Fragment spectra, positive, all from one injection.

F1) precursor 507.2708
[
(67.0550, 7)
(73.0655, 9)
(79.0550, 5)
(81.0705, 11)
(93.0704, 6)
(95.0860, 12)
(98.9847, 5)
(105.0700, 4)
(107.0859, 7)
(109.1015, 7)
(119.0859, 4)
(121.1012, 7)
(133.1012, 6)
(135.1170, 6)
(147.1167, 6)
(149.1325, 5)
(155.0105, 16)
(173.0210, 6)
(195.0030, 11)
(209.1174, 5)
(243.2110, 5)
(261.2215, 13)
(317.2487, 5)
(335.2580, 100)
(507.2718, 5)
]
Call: Likely the lipid LPG 18:3 (C24H43O9P, [M+H]+). Observed at 429 s.
Assigned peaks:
  67.0550: C5H7+
  73.0655: C4H9O+
  79.0550: C6H7+
  81.0705: C6H9+
  93.0704: C7H9+
  95.0860: C7H11+
  98.9847: H4O4P+
  105.0700: C8H9+
  107.0859: C8H11+
  109.1015: C8H13+
  119.0859: C9H11+
  121.1012: C9H13+
  133.1012: C10H13+
  135.1170: C10H15+
  147.1167: C11H15+
  149.1325: C11H17+
  155.0105: C3H8O5P+
  173.0210: C3H10O6P+
  209.1174: C12H17O3+
  243.2110: C18H27+
  261.2215: C18H29O+
  317.2487: C21H33O2+
  335.2580: C21H35O3+
  507.2718: precursor

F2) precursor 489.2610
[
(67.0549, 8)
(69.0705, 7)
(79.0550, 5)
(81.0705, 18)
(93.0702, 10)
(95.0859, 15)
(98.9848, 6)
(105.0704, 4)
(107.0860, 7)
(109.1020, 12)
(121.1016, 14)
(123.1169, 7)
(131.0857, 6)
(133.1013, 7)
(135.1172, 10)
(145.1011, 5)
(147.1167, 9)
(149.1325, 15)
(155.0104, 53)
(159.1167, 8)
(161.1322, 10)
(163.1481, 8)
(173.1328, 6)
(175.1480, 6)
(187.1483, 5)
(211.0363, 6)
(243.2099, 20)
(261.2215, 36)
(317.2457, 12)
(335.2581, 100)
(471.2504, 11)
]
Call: Tentative composition C24H42O8P+. Observed at 429 s.
Assigned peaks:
  67.0549: C5H7+
  69.0705: C5H9+
  79.0550: C6H7+
  81.0705: C6H9+
  93.0702: C7H9+
  95.0859: C7H11+
  98.9848: H4O4P+
  105.0704: C8H9+
  107.0860: C8H11+
  109.1020: C8H13+
  121.1016: C9H13+
  123.1169: C9H15+
  131.0857: C10H11+
  133.1013: C10H13+
  135.1172: C10H15+
  145.1011: C11H13+
  147.1167: C11H15+
  149.1325: C11H17+
  155.0104: C3H8O5P+
  159.1167: C12H15+
  161.1322: C12H17+
  163.1481: C12H19+
  173.1328: C13H17+
  175.1480: C13H19+
  187.1483: C14H19+
  211.0363: C6H12O6P+
  261.2215: C18H29O+
  335.2581: C21H35O3+
  471.2504: C24H40O7P+ (loss of H2O)

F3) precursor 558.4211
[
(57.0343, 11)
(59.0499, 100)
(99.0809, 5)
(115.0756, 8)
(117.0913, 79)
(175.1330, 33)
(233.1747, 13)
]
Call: Likely PPG (9), CC(O)COC(C)COC(C)COC(C)COC(C)COC(C)COC(C)COC(C)COC(C)CO (C27H56O10, [M+NH4]+). Observed at 429 s.
Assigned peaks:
  57.0343: C3H5O+
  59.0499: C3H7O+
  99.0809: C6H11O+
  115.0756: C6H11O2+
  117.0913: C6H13O2+
  175.1330: C9H19O3+
  233.1747: C12H25O4+
Chance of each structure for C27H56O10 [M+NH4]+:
  PPG (9), CC(O)COC(C)COC(C)COC(C)COC(C)COC(C)COC(C)COC(C)COC(C)CO: 86%
  other: 14%

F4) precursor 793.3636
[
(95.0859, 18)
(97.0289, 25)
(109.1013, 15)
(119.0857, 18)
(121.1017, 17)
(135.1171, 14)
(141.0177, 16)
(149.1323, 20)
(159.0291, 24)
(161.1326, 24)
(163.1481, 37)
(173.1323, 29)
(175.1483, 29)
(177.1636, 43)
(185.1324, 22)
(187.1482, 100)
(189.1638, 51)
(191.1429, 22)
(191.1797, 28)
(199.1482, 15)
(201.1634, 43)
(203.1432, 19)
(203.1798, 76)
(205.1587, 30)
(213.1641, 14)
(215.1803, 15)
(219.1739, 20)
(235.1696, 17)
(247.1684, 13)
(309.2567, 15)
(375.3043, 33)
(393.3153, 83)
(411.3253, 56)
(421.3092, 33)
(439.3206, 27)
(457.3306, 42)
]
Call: Small ions: 173.1323 C13H17+, 163.1481 C12H19+, 161.1326 C12H17+, 159.0291 C6H7O5+, 149.1323 C11H17+, 135.1171 C10H15+, 121.1017 C9H13+, 119.0857 C9H11+, 109.1013 C8H13+, 97.0289 C5H5O2+, 95.0859 C7H11+. No confident formula. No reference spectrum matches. Observed at 432 s.

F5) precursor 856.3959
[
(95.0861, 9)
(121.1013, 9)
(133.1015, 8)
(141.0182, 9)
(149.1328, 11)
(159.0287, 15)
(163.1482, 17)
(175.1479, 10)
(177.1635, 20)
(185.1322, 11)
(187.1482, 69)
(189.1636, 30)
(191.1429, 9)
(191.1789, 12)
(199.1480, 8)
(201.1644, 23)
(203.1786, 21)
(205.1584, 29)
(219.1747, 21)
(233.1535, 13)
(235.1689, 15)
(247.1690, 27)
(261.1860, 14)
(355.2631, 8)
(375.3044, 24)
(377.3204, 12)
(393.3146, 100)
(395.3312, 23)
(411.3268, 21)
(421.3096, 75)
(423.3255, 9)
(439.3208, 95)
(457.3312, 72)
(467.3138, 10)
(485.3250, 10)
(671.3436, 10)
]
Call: [M+NH4]+ of C41H58O18; a weak lead is C=C1CCC2(C(=O)O)CCC3(C)C(=CCC4C5(C)CC(O)C(OC6OC(C(=O)O)C(O)C(OC7OC(C(=O)O)C(O)C(O)C7O)C6O)C(C)(C(=O)O)C5CCC43C)C2C1 or something close to it. Observed at 433 s.
Assigned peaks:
  95.0861: C7H11+
  121.1013: C9H13+
  133.1015: C10H13+
  141.0182: C6H5O4+
  149.1328: C11H17+
  159.0287: C6H7O5+
  163.1482: C12H19+
  175.1479: C13H19+
  177.1635: C13H21+
  185.1322: C14H17+
  187.1482: C14H19+
  189.1636: C14H21+
  191.1429: C13H19O+
  191.1789: C14H23+
  199.1480: C15H19+
  201.1644: C15H21+
  205.1584: C14H21O+
  219.1747: C15H23O+
  233.1535: C15H21O2+
  235.1689: C15H23O2+
  247.1690: C16H23O2+
  261.1860: C17H25O2+
  355.2631: C24H35O2+
  375.3044: C28H39+
  377.3204: C28H41+
  393.3146: C28H41O+
  395.3312: C28H43O+
  411.3268: C28H43O2+
  421.3096: C29H41O2+
  423.3255: C29H43O2+
  439.3208: C29H43O3+
  457.3312: C29H45O4+
  671.3436: C37H51O11+
Chance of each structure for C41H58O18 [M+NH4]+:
  C=C1CCC2(C(=O)O)CCC3(C)C(=CCC4C5(C)CC(O)C(OC6OC(C(=O)O)C(O)C(OC7OC(C(=O)O)C(O)C(O)C7O)C6O)C(C)(C(=O)O)C5CCC43C)C2C1: 8%
  CC1(C)CCC2(C(=O)O)CCC3(C)C(=CCC4C5(C)CC(O)C(OC6OC(C(=O)O)C7OC(O)(C(=O)O)C(OCC(=O)O)OC7C6O)C(C)(C(=O)O)C5CCC43C)C2C1 (in silico): 4%
  other: 88%

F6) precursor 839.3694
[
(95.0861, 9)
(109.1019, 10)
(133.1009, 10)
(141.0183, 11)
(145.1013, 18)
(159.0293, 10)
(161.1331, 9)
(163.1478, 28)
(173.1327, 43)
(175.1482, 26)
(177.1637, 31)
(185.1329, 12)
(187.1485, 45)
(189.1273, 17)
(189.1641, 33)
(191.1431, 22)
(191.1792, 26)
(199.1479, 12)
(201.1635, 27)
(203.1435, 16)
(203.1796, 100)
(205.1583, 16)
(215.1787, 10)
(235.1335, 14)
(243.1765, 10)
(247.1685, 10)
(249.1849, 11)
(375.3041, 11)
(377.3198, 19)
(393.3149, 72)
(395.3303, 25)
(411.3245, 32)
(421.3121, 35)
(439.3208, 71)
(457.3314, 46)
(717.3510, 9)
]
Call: Tentative composition C41H59O18+. Another ion of the same compound would help confirm this. Observed at 433 s.
Assigned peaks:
  95.0861: C7H11+
  109.1019: C8H13+
  133.1009: C10H13+
  141.0183: C6H5O4+
  145.1013: C11H13+
  159.0293: C6H7O5+
  161.1331: C12H17+
  163.1478: C12H19+
  173.1327: C13H17+
  175.1482: C13H19+
  177.1637: C13H21+
  185.1329: C14H17+
  187.1485: C14H19+
  189.1273: C13H17O+
  189.1641: C14H21+
  191.1431: C13H19O+
  191.1792: C14H23+
  199.1479: C15H19+
  201.1635: C15H21+
  203.1435: C14H19O+
  203.1796: C15H23+
  205.1583: C14H21O+
  215.1787: C16H23+
  235.1335: C14H19O3+
  247.1685: C16H23O2+
  249.1849: C16H25O2+
  375.3041: C28H39+
  377.3198: C28H41+
  393.3149: C28H41O+
  395.3303: C28H43O+
  439.3208: C29H43O3+
  457.3314: C29H45O4+
  717.3510: C38H53O13+

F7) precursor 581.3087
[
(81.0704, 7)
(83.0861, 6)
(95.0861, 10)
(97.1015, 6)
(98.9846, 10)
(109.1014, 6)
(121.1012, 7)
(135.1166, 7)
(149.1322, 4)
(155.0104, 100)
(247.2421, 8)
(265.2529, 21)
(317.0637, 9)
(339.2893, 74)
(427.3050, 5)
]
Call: Tentatively the lipid LPI 18:1 (C27H51O12P, [M+H-H2O]+). Observed at 440 s.
Assigned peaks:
  81.0704: C6H9+
  83.0861: C6H11+
  95.0861: C7H11+
  97.1015: C7H13+
  98.9846: H4O4P+
  109.1014: C8H13+
  121.1012: C9H13+
  135.1166: C10H15+
  149.1322: C11H17+
  155.0104: C3H8O5P+
  247.2421: C18H31+
  265.2529: C18H33O+
  317.0637: C9H18O10P+
  339.2893: C21H39O3+
  427.3050: C24H43O6+

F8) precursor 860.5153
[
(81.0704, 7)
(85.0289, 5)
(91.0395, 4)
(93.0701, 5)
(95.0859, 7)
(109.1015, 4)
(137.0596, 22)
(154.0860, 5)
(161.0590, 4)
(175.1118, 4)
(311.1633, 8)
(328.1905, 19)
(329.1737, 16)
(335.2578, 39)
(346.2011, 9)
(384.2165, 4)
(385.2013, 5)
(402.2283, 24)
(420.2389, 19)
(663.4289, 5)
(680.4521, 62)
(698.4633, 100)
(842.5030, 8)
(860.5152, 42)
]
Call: Neutral losses: C6H10O5 to 698.4633, C6H12O6 to 680.4521. Small ions: 154.0860 C8H12NO2+, 95.0859 C7H11+, 81.0704 C6H9+. No confident formula. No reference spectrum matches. Observed at 440 s.

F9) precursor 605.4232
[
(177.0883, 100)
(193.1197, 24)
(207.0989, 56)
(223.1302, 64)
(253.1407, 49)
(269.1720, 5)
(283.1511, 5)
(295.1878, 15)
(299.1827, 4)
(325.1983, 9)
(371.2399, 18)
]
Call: Tentative formulas, best first: C30H62NaO10+ (score 0.30, explains 92%). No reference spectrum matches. Observed at 442 s.

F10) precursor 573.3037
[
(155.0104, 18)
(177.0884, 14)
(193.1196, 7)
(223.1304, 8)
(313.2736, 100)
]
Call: Likely the lipid LPI 16:0 (C25H49O12P, [M+H]+). Observed at 442 s.
Assigned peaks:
  155.0104: C3H8O5P+
  313.2736: C19H37O3+

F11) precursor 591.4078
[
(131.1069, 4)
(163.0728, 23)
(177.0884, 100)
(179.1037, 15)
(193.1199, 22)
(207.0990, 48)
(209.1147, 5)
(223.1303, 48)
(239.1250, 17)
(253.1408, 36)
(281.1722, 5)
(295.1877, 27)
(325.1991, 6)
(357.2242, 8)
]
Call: No confident formula. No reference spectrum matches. Observed at 443 s.

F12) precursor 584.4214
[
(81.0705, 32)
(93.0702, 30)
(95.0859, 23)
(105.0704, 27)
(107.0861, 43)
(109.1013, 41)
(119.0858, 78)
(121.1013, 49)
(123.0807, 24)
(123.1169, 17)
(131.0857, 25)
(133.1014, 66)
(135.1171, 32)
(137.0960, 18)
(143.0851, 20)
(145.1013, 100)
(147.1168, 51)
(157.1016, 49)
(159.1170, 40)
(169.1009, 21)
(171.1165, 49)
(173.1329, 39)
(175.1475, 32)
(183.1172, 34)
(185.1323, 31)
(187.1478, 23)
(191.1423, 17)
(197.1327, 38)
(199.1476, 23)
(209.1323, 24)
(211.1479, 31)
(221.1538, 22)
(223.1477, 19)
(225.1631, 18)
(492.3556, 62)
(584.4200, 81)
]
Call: Small ions: 173.1329 C13H17+, 171.1165 C13H15+, 169.1009 C13H13+, 159.1170 C12H15+, 157.1016 C12H13+, 147.1168 C11H15+, 145.1013 C11H13+, 143.0851 C11H11+, 137.0960 C9H13O+, 135.1171 C10H15+, 133.1014 C10H13+, 131.0857 C10H11+, 123.1169 C9H15+, 123.0807 C8H11O+, 121.1013 C9H13+, 119.0858 C9H11+, 109.1013 C8H13+, 107.0861 C8H11+, 105.0704 C8H9+, 95.0859 C7H11+, 93.0702 C7H9+. Tentative formulas, best first: C38H54N3O2+ (score 0.36, explains 86%). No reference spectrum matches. Observed at 444 s.

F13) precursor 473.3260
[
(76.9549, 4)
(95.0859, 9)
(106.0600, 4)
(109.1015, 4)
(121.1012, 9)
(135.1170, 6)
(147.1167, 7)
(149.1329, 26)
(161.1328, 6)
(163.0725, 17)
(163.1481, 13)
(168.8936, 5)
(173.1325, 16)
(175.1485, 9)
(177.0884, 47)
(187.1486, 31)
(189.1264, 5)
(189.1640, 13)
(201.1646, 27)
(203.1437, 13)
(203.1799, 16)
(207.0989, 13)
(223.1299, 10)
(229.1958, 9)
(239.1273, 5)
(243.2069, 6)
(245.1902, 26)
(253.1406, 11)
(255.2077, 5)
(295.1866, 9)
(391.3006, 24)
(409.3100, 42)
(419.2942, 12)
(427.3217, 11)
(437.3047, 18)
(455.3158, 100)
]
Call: C29H45O5+; most likely C29H44O5 as [M+H]+. No structure assigned. Observed at 444 s.
Assigned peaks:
  95.0859: C7H11+
  109.1015: C8H13+
  121.1012: C9H13+
  135.1170: C10H15+
  147.1167: C11H15+
  149.1329: C11H17+
  161.1328: C12H17+
  163.1481: C12H19+
  173.1325: C13H17+
  175.1485: C13H19+
  187.1486: C14H19+
  189.1640: C14H21+
  201.1646: C15H21+
  203.1437: C14H19O+
  203.1799: C15H23+
  229.1958: C17H25+
  239.1273: C13H19O4+
  245.1902: C17H25O+
  391.3006: C28H39O+ (loss of CH6O4)
  409.3100: C28H41O2+ (loss of CH2O2 + H2O)
  419.2942: C29H39O2+ (loss of 3 H2O)
  427.3217: C28H43O3+ (loss of CH2O2)
  437.3047: C29H41O3+ (loss of 2 H2O)
  455.3158: C29H43O4+ (loss of H2O)

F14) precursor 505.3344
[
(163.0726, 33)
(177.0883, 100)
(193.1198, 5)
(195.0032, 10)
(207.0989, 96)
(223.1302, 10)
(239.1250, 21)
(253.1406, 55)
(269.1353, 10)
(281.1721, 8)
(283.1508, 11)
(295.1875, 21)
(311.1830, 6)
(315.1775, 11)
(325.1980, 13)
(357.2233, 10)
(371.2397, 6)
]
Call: Tentative composition C22H45N6O7+. Observed at 445 s.
Assigned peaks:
  163.0726: C6H7N6+
  177.0883: C7H9N6+
  193.1198: C8H13N6+
  207.0989: C8H11N6O+
  223.1302: C9H15N6O+
  239.1250: C9H15N6O2+
  283.1508: C10H23N2O7+
  295.1875: C12H27N2O6+
  315.1775: C12H23N6O4+
  325.1980: C13H29N2O7+
  371.2397: C16H31N6O4+

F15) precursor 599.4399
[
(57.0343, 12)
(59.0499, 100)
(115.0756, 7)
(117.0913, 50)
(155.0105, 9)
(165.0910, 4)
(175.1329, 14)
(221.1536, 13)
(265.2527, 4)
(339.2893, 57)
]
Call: Small ions: 117.0913 C6H13O2+, 115.0756 C6H11O2+. No confident formula. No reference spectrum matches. Observed at 447 s.

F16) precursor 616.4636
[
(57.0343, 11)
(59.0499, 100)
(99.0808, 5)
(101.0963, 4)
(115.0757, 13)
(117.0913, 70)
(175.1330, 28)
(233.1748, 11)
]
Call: Likely PPG (10), CC(O)COC(C)COC(C)COC(C)COC(C)COC(C)COC(C)COC(C)COC(C)COC(C)CO (C30H62O11, [M+NH4]+). Observed at 449 s.
Assigned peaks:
  57.0343: C3H5O+
  59.0499: C3H7O+
  99.0808: C6H11O+
  101.0963: C6H13O+
  115.0757: C6H11O2+
  117.0913: C6H13O2+
  175.1330: C9H19O3+
  233.1748: C12H25O4+
Chance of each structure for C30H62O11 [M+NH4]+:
  PPG (10), CC(O)COC(C)COC(C)COC(C)COC(C)COC(C)COC(C)COC(C)COC(C)COC(C)CO: 81%
  CC(O)COC(C)COC(C)COC(C)COC(C)COCC(C)OCC(C)OCC(C)OCC(C)OCC(C)O: 6%
  other: 13%

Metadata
Source: Celosia argentea
MS platform: Orbitrap Fusion
Preparation in this study: Methanolic extracts of plant tissue analysed on an Orbitrap Fusion mass spectrometer.
Study design: Methanolic extracts of three plant species known to produce the moroidin peptide were analysed by mass spectrometry. The design compares different species and tissues rather than treatments.
Material: flower
Extract: methanol
Method: Orbitrap Fusion
Study: Moroidin producing plant extracts
MassIVE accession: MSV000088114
